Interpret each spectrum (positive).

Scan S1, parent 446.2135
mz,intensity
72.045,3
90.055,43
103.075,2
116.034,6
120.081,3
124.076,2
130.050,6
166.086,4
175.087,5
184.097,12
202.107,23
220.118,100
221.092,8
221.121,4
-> By mass alone: 130.050 C5H8NO3+, 116.034 C4H6NO3+, 90.055 C3H8NO2+. Formula candidates: C19H32N3O9+ (score 0.27, explains 96%); C20H36N3O4S2+ (score 0.20, explains 100%). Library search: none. RT 32 s.

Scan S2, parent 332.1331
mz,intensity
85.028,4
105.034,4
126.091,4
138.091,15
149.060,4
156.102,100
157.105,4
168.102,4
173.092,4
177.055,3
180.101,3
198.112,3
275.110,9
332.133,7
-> Neutral losses: C6H8O6 to 156.102. Formula candidates: C14H22NO8+ (score 0.75, explains 85%). If C14H22NO8+: fragment formulas: 156.102 C8H14NO2+, 149.060 C9H9O2+, 105.034 C7H5O+. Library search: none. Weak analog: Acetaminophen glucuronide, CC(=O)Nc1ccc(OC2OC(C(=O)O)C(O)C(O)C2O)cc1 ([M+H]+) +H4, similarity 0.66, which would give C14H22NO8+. RT 87 s.

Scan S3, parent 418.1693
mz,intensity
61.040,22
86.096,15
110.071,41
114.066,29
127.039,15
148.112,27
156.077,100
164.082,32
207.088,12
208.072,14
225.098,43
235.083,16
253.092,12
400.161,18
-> Tentatively NC(CC(=O)O)C(=O)NC(Cc1cnc[nH]1)C(=O)NC(Cc1ccccc1)C(=O)O or a related isomer (C19H23N5O6, [M+H]+). RT 41 s.
Peak formulas, by exact mass: 400.161 = C19H22N5O5+; 235.083 = C10H11N4O3+; 225.098 = C9H13N4O3+; 208.072 = C9H10N3O3+; 207.088 = C9H11N4O2+; 164.082 = C8H10N3O+; 156.077 = C6H10N3O2+; 148.112 = C10H14N+; 127.039 = C6H7O3+; 114.066 = C4H8N3O+; 110.071 = C5H8N3+; 86.096 = C5H12N+
Ranked candidates for C19H23N5O6 [M+H]+: 0.26 NC(CC(=O)O)C(=O)NC(Cc1cnc[nH]1)C(=O)NC(Cc1ccccc1)C(=O)O; 0.74 not listed

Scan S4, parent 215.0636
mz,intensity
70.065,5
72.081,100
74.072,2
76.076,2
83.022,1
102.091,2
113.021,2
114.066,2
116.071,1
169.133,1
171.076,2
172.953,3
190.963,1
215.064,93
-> Formula candidates: C12H11N2S+ (score 0.26, explains 35%). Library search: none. RT 18 s.

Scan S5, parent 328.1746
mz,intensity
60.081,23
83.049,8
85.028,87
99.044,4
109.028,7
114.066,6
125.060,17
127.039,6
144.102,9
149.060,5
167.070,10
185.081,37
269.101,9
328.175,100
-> Likely formula C16H25NO6 ([M+H]+, ion C16H26NO6+). Class: Fatty Acyls. RT 58 s.
Peak formulas, by exact mass: 328.175 = C16H26NO6+ (precursor); 269.101 = C13H17O6+; 185.081 = C9H13O4+; 167.070 = C9H11O3+; 149.060 = C9H9O2+; 144.102 = C7H14NO2+; 127.039 = C6H7O3+; 125.060 = C7H9O2+; 109.028 = C6H5O2+; 99.044 = C5H7O2+; 85.028 = C4H5O2+; 83.049 = C5H7O+; 60.081 = C3H10N+

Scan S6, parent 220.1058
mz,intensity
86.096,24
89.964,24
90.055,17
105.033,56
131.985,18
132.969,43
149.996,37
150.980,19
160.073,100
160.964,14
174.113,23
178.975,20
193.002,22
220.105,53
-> By mass alone: 174.113 C8H16NO3+, 90.055 C3H8NO2+, 86.096 C5H12N+. Formula: undetermined. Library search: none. RT 87 s.

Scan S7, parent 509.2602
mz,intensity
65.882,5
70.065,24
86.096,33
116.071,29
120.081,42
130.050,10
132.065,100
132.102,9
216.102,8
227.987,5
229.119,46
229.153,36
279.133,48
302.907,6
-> Tentative composition C24H37N4O8+. RT 46 s.
Peak formulas, by exact mass: 279.133 = C14H19N2O4+; 229.119 = C10H17N2O4+; 216.102 = C13H14NO2+; 132.102 = C6H14NO2+; 132.065 = C5H10NO3+; 130.050 = C5H8NO3+; 120.081 = C8H10N+; 116.071 = C5H10NO2+; 86.096 = C5H12N+; 70.065 = C4H8N+

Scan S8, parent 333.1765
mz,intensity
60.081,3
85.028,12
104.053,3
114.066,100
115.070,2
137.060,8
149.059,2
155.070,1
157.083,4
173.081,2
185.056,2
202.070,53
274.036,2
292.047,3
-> By mass alone: 114.066 C4H8N3O+, 85.028 C4H5O2+. Formula: undetermined. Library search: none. RT 33 s.

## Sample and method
Organism or sample type: Homo sapiens
Instrument: Q Exactive
Method: C18 RP-UHPLC, positive mode, Q Exactive
Material: urine
Data set: IIN - Seed Urine Data
